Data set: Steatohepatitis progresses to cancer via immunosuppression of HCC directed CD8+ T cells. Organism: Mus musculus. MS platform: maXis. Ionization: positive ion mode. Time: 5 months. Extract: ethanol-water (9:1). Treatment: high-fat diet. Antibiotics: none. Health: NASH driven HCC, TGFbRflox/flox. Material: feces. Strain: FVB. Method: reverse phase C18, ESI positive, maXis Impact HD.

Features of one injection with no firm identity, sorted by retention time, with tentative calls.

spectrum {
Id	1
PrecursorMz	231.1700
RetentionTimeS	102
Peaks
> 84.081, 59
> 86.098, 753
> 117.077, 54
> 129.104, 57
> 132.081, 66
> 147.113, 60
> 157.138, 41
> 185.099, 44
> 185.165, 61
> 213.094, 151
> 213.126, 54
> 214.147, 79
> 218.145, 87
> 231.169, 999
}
Composition C11H23N2O3+; not identified further. A better scan would help confirm this.

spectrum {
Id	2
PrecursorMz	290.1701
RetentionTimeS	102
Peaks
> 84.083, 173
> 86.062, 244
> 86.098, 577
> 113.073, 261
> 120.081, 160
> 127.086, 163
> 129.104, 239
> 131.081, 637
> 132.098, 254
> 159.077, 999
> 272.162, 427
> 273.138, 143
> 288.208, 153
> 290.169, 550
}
Likely formula C12H23N3O5 ([M+H]+, ion C12H24N3O5+).

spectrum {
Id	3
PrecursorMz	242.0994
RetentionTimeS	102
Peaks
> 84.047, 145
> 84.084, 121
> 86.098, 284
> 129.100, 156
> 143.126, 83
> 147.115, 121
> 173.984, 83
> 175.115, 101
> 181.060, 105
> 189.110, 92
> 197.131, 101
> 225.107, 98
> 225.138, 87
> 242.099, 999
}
Composition C9H17NNaO5+; not identified further. Another ion of the same compound would help confirm this.

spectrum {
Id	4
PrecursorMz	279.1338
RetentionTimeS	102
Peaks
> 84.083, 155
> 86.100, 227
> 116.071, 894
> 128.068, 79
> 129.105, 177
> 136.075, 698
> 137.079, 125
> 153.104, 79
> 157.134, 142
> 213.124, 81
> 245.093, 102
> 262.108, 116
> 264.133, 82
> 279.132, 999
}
[M+H]+ of C14H18N2O4; probably tyrosyl-proline, NC(Cc1ccc(O)cc1)C(=O)N1CCCC1C(=O)O or a near isomer. Likely class: Carboxylic acids and derivatives.
Candidates for C14H18N2O4 [M+H]+, with the chance of each: tyrosyl-proline, NC(Cc1ccc(O)cc1)C(=O)N1CCCC1C(=O)O: 0.43; something else: 0.57
Fragment ions: 116.071: C5H10NO2+; 136.075: C8H10NO+; 213.124: C10H17N2O3+ (loss of C4H2O); 245.093: C13H13N2O3+ (loss of CH6O); 262.108: C14H16NO4+ (loss of NH3); 279.132: C14H19N2O4+ precursor

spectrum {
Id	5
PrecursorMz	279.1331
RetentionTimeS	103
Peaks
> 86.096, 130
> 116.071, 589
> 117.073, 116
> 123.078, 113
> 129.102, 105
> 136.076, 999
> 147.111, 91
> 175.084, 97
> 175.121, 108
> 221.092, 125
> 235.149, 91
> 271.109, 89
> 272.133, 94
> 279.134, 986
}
Tentatively tyrosyl-proline, NC(Cc1ccc(O)cc1)C(=O)N1CCCC1C(=O)O or a related isomer (C14H18N2O4, [M+H]+). Likely class: Carboxylic acids and derivatives.
Candidates for C14H18N2O4 [M+H]+, with the chance of each: tyrosyl-proline, NC(Cc1ccc(O)cc1)C(=O)N1CCCC1C(=O)O: 0.22; something else: 0.78
Fragment ions: 86.096: C5H12N+; 116.071: C5H10NO2+; 129.102: C6H13N2O+; 136.076: C8H10NO+; 221.092: C11H13N2O3+ (loss of C3H6O); 279.134: C14H19N2O4+ precursor

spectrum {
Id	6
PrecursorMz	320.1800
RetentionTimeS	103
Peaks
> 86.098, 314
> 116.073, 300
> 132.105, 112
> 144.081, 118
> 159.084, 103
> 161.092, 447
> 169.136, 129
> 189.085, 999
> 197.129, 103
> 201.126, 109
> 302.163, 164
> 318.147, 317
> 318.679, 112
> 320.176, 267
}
Ion formula probably C13H26N3O6+. A better scan would help confirm this.

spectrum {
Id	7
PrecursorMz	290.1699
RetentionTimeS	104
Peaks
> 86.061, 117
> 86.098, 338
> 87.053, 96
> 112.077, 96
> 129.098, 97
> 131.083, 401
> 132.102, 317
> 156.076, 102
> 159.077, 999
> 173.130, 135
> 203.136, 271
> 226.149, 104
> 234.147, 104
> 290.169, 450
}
Ion formula probably C12H24N3O5+. Likely class: Carboxylic acids and derivatives.
Candidates for C12H23N3O5 [M+H]+, with the chance of each: Ser-Ala-Leu, CC(C)CC(NC(=O)C(C)NC(=O)C(N)CO)C(=O)O: 0.19; Gly-Thr-Leu, CC(C)CC(NC(=O)C(NC(=O)CN)C(C)O)C(=O)O: 0.05; Ala-Ser-Ile, CCC(C)C(NC(=O)C(CO)NC(=O)C(C)N)C(=O)O: 0.04; Gly-Thr-Ile, CCC(C)C(NC(=O)C(NC(=O)CN)C(C)O)C(=O)O: 0.03; something else: 0.69
Fragment ions: 86.061: C4H8NO+; 131.083: C5H11N2O2+; 132.102: C6H14NO2+; 156.076: C6H10N3O2+; 159.077: C6H11N2O3+; 173.130: C8H17N2O2+; 290.169: C12H24N3O5+ precursor

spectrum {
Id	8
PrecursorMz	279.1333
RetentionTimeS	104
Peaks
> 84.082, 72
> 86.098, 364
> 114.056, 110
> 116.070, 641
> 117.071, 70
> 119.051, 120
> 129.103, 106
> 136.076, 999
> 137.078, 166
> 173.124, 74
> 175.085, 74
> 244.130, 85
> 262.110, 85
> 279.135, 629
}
[M+H]+ of C14H18N2O4; probably tyrosyl-proline, NC(Cc1ccc(O)cc1)C(=O)N1CCCC1C(=O)O or a near isomer. Likely class: Carboxylic acids and derivatives.
Candidates for C14H18N2O4 [M+H]+, with the chance of each: tyrosyl-proline, NC(Cc1ccc(O)cc1)C(=O)N1CCCC1C(=O)O: 0.43; something else: 0.57
Fragment ions: 84.082: C5H10N+; 114.056: C5H8NO2+; 116.070: C5H10NO2+; 117.071: C9H9+; 129.103: C6H13N2O+; 136.076: C8H10NO+; 279.135: C14H19N2O4+ precursor

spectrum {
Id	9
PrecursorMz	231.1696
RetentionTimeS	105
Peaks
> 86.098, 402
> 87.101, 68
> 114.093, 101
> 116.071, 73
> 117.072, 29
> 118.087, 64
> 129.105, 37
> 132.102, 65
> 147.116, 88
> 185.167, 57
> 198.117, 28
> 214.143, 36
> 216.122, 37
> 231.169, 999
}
Likely formula C11H22N2O3 ([M+H]+, ion C11H23N2O3+). Likely class: Carboxylic acids and derivatives. A better scan would help confirm this.
Fragment ions: 86.098: C5H12N+; 116.071: C5H10NO2+; 118.087: C5H12NO2+; 132.102: C6H14NO2+ (loss of C5H9NO); 214.143: C11H20NO3+ (loss of NH3); 231.169: C11H23N2O3+ precursor

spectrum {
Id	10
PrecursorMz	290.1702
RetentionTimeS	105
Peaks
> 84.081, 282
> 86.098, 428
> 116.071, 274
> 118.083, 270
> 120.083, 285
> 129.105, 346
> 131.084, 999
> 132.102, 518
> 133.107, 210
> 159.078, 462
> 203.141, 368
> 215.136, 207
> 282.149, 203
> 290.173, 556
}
Likely formula C12H23N3O5 ([M+H]+, ion C12H24N3O5+).

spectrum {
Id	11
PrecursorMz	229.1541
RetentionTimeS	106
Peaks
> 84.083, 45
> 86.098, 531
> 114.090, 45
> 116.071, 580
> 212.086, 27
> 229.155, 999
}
Likely formula C11H20N2O3 ([M+H]+, ion C11H21N2O3+). Likely class: Carboxylic acids and derivatives. A better scan would help confirm this.
Fragment ions: 114.090: C6H12NO+; 116.071: C5H10NO2+; 229.155: C11H21N2O3+ precursor

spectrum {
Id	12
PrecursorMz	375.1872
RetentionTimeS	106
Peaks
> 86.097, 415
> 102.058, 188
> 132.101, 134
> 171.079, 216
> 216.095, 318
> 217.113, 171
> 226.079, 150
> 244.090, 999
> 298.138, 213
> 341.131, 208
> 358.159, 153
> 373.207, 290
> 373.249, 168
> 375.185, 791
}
Composition C15H27N4O7+; not identified further. A better scan would help confirm this.

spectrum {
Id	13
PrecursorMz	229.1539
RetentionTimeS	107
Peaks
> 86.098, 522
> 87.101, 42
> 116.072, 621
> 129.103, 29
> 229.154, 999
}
Composition C11H21N2O3+; not identified further. A better scan would help confirm this.

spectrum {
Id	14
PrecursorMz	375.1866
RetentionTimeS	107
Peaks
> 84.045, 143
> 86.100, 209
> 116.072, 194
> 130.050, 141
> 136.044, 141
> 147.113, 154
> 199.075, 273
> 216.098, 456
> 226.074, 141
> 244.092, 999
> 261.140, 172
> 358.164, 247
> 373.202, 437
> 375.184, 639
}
Ion formula probably C15H27N4O7+.
Candidates for C15H26N4O7 [M+H]+, with the chance of each: Asn-Glu-Ile, CCC(C)C(NC(=O)C(CCC(=O)O)NC(=O)C(N)CC(N)=O)C(=O)O: 0.06; Asp-Gln-Leu, CC(C)CC(NC(=O)C(CCC(N)=O)NC(=O)C(N)CC(=O)O)C(=O)O: 0.06; CC(C)CC(NC(=O)C(CCC(=O)O)NC(=O)C(C)NC(N)=O)C(=O)O (in silico): 0.04; something else: 0.84
Fragment ions: 84.045: C4H6NO+; 130.050: C5H8NO3+; 147.113: C6H15N2O2+; 199.075: C13H11O2+; 216.098: C8H14N3O4+; 226.074: C13H10N2O2+•; 244.092: C9H14N3O5+; 375.184: C15H27N4O7+ precursor

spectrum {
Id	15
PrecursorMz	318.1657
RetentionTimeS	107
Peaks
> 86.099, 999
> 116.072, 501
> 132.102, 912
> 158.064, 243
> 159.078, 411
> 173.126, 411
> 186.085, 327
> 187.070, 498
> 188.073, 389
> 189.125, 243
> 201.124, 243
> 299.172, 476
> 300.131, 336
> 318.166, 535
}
Ion formula probably C13H24N3O6+.

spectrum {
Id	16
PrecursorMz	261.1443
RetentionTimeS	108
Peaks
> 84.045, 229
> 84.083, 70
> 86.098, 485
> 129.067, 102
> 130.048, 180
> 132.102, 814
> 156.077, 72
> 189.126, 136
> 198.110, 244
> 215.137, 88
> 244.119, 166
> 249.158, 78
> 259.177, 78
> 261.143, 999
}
Tentatively gamma-Glutamylleucine, CC(C)CC(NC(=O)CCC(N)C(=O)O)C(=O)O or a related isomer (C11H20N2O5, [M+H]+). Likely class: Carboxylic acids and derivatives.
Candidates for C11H20N2O5 [M+H]+, with the chance of each: gamma-Glutamylleucine, CC(C)CC(NC(=O)CCC(N)C(=O)O)C(=O)O: 0.32; gamma-Glu-Ile, CCC(C)C(NC(=O)CCC(N)C(=O)O)C(=O)O: 0.30; 2-[[(4S)-4-amino-4-carboxybutanoyl]amino]hexanoic acid, CCCCC(NC(=O)CCC(N)C(=O)O)C(=O)O: 0.06; something else: 0.32
Fragment ions: 84.045: C4H6NO+; 129.067: C5H9N2O2+; 132.102: C6H14NO2+; 244.119: C11H18NO5+ (loss of NH3); 261.143: C11H21N2O5+ precursor

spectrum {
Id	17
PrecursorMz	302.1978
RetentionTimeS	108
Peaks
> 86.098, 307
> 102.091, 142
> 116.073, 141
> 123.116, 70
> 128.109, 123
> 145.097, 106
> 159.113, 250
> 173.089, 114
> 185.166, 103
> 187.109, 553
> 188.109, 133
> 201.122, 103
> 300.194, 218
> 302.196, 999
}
Fragments with one fitting formula: 123.116 C9H15+.

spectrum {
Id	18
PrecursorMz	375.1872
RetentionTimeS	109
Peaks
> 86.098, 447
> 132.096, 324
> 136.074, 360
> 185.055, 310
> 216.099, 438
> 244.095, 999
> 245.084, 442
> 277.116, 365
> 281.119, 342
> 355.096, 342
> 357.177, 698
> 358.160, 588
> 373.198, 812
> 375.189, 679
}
Likely formula C15H26N4O7 ([M+H]+, ion C15H27N4O7+). A better scan would help confirm this.
Fragment ions: 185.055: C7H9N2O4+; 216.099: C8H14N3O4+; 357.177: C15H25N4O6+ (loss of H2O); 358.160: C15H24N3O7+ (loss of NH3); 375.189: C15H27N4O7+ precursor

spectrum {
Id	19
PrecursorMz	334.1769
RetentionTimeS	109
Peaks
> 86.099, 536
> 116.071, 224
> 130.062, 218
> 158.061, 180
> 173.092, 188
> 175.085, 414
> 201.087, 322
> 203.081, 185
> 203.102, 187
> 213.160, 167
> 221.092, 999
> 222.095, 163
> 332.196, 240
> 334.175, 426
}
Likely formula C17H23N3O4 ([M+H]+, ion C17H24N3O4+). A better scan would help confirm this.
Fragment ions: 116.071: C5H10NO2+; 130.062: C4H8N3O2+; 173.092: C7H13N2O3+; 201.087: C8H13N2O4+; 203.081: C11H11N2O2+; 203.102: C8H15N2O4+; 213.160: C11H21N2O2+; 221.092: C11H13N2O3+; 334.175: C17H24N3O4+ precursor

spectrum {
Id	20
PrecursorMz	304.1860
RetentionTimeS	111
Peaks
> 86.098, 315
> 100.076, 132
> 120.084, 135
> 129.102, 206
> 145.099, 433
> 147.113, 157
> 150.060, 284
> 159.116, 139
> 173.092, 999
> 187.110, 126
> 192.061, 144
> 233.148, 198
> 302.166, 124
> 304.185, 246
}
Ion formula probably C13H26N3O5+.
Fragment ions: 100.076: C5H10NO+; 129.102: C6H13N2O+; 147.113: C6H15N2O2+; 159.116: C12H15+; 173.092: C7H13N2O3+; 187.110: C11H13N3+•; 192.061: C5H10N3O5+; 233.148: C10H21N2O4+ (loss of C3H5NO); 304.185: C13H26N3O5+ precursor

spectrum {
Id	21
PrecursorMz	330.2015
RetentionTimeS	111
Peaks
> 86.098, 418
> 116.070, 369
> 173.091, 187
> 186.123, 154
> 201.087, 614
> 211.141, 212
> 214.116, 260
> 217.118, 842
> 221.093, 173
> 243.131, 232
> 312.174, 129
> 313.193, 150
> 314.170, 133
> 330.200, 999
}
Ion formula probably C15H28N3O5+.
Candidates for C15H27N3O5 [M+H]+, with the chance of each: Ile-Thr-Pro, CCC(C)C(N)C(=O)NC(C(=O)N1CCCC1C(=O)O)C(C)O: 0.14; Leu-Thr-Pro, CC(C)CC(N)C(=O)NC(C(=O)N1CCCC1C(=O)O)C(C)O: 0.09; Leu-Pro-Thr, CC(C)CC(N)C(=O)N1CCCC1C(=O)NC(C(=O)O)C(C)O: 0.08; Ile-Pro-Thr, CCC(C)C(N)C(=O)N1CCCC1C(=O)NC(C(=O)O)C(C)O: 0.04; something else: 0.65
Fragment ions: 116.070: C5H10NO2+; 173.091: C7H13N2O3+; 186.123: C8H16N3O2+; 201.087: C8H13N2O4+; 217.118: C9H17N2O4+; 314.170: C14H24N3O5+ (loss of CH4); 330.200: C15H28N3O5+ precursor

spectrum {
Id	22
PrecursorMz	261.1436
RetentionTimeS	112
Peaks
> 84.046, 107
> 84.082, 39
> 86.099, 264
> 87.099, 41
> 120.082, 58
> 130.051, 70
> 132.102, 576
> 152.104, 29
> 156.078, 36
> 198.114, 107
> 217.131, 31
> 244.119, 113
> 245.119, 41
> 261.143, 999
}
Tentatively gamma-Glutamylleucine, CC(C)CC(NC(=O)CCC(N)C(=O)O)C(=O)O or a related isomer (C11H20N2O5, [M+H]+). Likely class: Carboxylic acids and derivatives. A better scan would help confirm this.
Candidates for C11H20N2O5 [M+H]+, with the chance of each: gamma-Glutamylleucine, CC(C)CC(NC(=O)CCC(N)C(=O)O)C(=O)O: 0.35; gamma-Glu-Ile, CCC(C)C(NC(=O)CCC(N)C(=O)O)C(=O)O: 0.22; 2-[[(4S)-4-amino-4-carboxybutanoyl]amino]hexanoic acid, CCCCC(NC(=O)CCC(N)C(=O)O)C(=O)O: 0.10; something else: 0.33
Fragment ions: 84.082: C5H10N+; 130.051: C5H8NO3+; 132.102: C6H14NO2+; 244.119: C11H18NO5+ (loss of NH3); 261.143: C11H21N2O5+ precursor

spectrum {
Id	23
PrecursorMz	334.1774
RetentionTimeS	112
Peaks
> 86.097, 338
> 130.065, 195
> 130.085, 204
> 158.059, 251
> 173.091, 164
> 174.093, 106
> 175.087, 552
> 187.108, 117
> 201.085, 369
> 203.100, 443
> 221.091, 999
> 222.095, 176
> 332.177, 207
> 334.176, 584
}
Likely formula C17H23N3O4 ([M+H]+, ion C17H24N3O4+). A better scan would help confirm this.
Fragment ions: 86.097: C5H12N+; 130.065: C9H8N+; 130.085: C6H12NO2+; 158.059: C10H8NO+; 173.091: C7H13N2O3+; 175.087: C10H11N2O+; 187.108: C8H15N2O3+; 221.091: C11H13N2O3+; 334.176: C17H24N3O4+ precursor

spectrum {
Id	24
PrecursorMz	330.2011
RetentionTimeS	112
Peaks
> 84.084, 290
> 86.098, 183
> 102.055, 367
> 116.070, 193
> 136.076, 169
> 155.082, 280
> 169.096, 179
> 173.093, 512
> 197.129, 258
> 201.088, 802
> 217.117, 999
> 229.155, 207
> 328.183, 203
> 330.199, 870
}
Fragments with one fitting formula: 116.070 C5H10NO2+, 102.055 C4H8NO2+.

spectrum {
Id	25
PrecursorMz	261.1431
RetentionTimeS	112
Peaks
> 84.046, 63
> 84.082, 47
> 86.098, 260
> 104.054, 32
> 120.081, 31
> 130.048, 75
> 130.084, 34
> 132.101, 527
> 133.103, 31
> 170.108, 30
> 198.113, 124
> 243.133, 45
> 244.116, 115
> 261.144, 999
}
Tentatively gamma-Glutamylleucine, CC(C)CC(NC(=O)CCC(N)C(=O)O)C(=O)O or a related isomer (C11H20N2O5, [M+H]+). Likely class: Carboxylic acids and derivatives. A better scan would help confirm this.
Candidates for C11H20N2O5 [M+H]+, with the chance of each: gamma-Glutamylleucine, CC(C)CC(NC(=O)CCC(N)C(=O)O)C(=O)O: 0.37; gamma-Glu-Ile, CCC(C)C(NC(=O)CCC(N)C(=O)O)C(=O)O: 0.17; 2-[[(4S)-4-amino-4-carboxybutanoyl]amino]hexanoic acid, CCCCC(NC(=O)CCC(N)C(=O)O)C(=O)O: 0.05; Glu-Leu, CC(C)CC(NC(=O)C(N)CCC(=O)O)C(=O)O: 0.03; something else: 0.38
Fragment ions: 120.081: C8H10N+; 132.101: C6H14NO2+; 198.113: C10H16NO3+ (loss of CH5NO2); 243.133: C11H19N2O4+ (loss of H2O); 244.116: C11H18NO5+ (loss of NH3); 261.144: C11H21N2O5+ precursor

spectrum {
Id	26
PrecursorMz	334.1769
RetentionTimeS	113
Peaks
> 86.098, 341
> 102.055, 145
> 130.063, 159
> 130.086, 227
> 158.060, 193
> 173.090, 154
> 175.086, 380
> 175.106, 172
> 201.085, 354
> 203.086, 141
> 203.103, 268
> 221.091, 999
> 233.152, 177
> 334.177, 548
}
Likely formula C17H23N3O4 ([M+H]+, ion C17H24N3O4+). A better scan would help confirm this.
Fragment ions: 102.055: C4H8NO2+; 130.086: C6H12NO2+; 158.060: C10H8NO+; 175.086: C10H11N2O+; 203.086: C16H11+; 203.103: C8H15N2O4+; 221.091: C11H13N2O3+; 334.177: C17H24N3O4+ precursor

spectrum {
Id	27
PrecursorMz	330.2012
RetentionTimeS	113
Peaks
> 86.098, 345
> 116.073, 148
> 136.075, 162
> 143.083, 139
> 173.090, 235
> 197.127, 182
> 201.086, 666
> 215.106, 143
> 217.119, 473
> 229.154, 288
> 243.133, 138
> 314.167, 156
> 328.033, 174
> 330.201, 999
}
Likely formula C15H27N3O5 ([M+H]+, ion C15H28N3O5+). A better scan would help confirm this.
Candidates for C15H27N3O5 [M+H]+, with the chance of each: Ile-Pro-Thr, CCC(C)C(N)C(=O)N1CCCC1C(=O)NC(C(=O)O)C(C)O: 0.15; Leu-Pro-Thr, CC(C)CC(N)C(=O)N1CCCC1C(=O)NC(C(=O)O)C(C)O: 0.07; Thr-Pro-Ile, CCC(C)C(NC(=O)C1CCCN1C(=O)C(N)C(C)O)C(=O)O: 0.05; something else: 0.73
Fragment ions: 136.075: C8H10NO+; 197.127: C10H17N2O2+; 201.086: C8H13N2O4+; 215.106: C14H15O2+; 217.119: C9H17N2O4+; 229.154: C11H21N2O3+; 243.133: C11H19N2O4+ (loss of C4H9NO); 330.201: C15H28N3O5+ precursor

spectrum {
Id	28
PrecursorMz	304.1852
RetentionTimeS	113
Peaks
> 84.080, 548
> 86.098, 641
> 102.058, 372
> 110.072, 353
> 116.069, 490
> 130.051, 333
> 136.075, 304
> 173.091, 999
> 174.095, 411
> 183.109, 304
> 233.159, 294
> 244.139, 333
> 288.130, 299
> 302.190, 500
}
Ion formula probably C13H26N3O5+. A better scan would help confirm this.

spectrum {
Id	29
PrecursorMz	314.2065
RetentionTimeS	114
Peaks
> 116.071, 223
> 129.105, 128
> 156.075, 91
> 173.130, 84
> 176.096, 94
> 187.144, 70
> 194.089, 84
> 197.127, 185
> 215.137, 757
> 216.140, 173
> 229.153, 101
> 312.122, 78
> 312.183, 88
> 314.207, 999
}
Composition C15H28N3O4+; not identified further. A better scan would help confirm this.
